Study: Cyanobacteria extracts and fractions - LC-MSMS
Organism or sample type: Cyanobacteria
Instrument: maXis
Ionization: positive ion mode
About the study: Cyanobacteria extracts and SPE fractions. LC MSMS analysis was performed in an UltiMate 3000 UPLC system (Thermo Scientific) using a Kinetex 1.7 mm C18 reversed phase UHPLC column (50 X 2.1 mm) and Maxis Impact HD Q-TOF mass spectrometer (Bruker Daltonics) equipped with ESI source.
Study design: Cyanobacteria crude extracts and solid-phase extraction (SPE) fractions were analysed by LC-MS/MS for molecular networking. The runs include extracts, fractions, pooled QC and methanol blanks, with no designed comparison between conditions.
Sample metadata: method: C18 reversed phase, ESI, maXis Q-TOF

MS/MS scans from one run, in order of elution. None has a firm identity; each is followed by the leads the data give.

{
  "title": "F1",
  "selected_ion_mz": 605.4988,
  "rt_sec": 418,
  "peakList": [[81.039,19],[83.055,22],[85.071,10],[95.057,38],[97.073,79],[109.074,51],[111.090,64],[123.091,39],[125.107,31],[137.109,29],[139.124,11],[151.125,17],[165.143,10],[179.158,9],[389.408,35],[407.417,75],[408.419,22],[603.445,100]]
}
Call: No formula scored well. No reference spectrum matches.

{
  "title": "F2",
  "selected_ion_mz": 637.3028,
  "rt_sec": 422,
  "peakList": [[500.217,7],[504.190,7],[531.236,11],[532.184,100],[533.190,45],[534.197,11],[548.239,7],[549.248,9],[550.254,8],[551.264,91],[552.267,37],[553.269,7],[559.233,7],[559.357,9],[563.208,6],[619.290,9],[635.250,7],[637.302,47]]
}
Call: Formula candidates: C37H41N4O6+ (90% of fragment height). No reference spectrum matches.

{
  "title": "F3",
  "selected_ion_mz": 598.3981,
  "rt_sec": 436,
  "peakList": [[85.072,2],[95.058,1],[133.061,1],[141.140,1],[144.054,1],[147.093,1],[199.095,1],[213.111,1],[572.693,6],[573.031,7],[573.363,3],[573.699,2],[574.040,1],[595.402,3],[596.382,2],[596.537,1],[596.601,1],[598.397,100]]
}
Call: No formula scored well. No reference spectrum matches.

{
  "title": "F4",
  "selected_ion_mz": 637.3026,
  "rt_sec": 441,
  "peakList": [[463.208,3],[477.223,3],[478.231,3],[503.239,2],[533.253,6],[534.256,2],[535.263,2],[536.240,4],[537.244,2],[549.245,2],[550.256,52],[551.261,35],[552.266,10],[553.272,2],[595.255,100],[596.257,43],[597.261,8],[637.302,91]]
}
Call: Neutral losses: C3H6 to 595.255. Formula candidates: C36H45O10+ (93% of fragment height); C29H50O13P+ (98% of fragment height). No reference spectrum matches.

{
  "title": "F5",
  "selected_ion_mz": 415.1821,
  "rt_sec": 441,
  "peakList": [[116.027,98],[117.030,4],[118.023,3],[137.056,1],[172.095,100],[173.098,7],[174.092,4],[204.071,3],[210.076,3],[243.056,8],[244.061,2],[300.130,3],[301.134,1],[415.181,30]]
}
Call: Formula candidates: C21H27N4O3S+ (97% of fragment height). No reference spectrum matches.

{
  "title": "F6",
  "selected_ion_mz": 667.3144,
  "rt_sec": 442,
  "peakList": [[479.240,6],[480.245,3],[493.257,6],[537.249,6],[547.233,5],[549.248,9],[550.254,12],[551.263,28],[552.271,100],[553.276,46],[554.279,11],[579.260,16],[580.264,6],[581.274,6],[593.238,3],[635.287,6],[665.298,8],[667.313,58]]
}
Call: Ion C38H43N4O7+, likely [M+H]+ of C38H42N4O7; structure open.

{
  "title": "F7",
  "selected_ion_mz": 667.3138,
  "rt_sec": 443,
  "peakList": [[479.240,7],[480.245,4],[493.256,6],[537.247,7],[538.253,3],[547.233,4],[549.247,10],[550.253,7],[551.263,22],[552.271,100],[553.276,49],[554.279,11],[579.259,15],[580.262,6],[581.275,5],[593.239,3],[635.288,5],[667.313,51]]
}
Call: Ion C38H43N4O7+, likely [M+H]+ of C38H42N4O7; structure open.

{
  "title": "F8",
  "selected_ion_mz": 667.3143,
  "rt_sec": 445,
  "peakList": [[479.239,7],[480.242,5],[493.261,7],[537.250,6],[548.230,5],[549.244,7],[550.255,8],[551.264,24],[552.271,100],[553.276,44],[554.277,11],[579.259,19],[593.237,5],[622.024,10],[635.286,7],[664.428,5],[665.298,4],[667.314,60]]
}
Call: Ion C38H43N4O7+, likely [M+H]+ of C38H42N4O7; structure open.

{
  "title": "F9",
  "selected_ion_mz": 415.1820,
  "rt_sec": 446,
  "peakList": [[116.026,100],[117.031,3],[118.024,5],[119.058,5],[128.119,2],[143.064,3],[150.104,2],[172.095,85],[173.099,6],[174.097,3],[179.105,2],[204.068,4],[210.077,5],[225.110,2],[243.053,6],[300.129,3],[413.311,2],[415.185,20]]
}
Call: Formula candidates: C21H27N4O3S+ (91% of fragment height). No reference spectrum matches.

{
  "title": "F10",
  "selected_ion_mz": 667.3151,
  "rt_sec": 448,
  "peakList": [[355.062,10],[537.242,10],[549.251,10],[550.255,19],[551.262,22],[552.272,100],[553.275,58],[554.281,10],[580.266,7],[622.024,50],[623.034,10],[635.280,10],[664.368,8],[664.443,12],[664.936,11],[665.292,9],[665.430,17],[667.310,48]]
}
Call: Ion C38H43N4O7+, likely [M+H]+ of C38H42N4O7; structure open. This scan alone may not settle the call.

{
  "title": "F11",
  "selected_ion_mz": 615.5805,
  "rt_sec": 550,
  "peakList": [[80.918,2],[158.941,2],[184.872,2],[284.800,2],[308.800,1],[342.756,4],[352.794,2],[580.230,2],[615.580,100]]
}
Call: Likely inorganic or metal-containing ion. This scan alone may not settle the call.

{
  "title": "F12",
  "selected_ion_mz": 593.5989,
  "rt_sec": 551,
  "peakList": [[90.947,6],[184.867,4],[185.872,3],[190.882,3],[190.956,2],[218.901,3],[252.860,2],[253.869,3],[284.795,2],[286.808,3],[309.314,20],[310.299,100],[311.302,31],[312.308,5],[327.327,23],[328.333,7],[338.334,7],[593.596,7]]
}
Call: Formula candidates: C38H77N2O2+ (51% of fragment height). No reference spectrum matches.

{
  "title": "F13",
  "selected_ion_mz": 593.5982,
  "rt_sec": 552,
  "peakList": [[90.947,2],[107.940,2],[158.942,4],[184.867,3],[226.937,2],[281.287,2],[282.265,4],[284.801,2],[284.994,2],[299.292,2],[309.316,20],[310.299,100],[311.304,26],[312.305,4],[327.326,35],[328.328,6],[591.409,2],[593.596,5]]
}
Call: Formula candidates: C38H77N2O2+ (66% of fragment height). If right, neutral C38H76N2O2, [M+H]+. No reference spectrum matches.

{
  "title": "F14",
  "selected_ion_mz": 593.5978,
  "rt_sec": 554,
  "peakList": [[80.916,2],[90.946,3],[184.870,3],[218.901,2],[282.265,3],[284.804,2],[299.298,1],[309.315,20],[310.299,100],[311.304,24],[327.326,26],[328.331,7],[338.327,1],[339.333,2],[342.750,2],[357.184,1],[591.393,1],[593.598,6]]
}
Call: Formula candidates: C38H77N2O2+ (69% of fragment height). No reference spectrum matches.

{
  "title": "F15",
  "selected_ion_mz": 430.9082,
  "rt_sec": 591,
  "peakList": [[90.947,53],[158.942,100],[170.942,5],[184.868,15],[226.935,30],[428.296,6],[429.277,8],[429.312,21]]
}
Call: Likely inorganic or metal-containing ion.
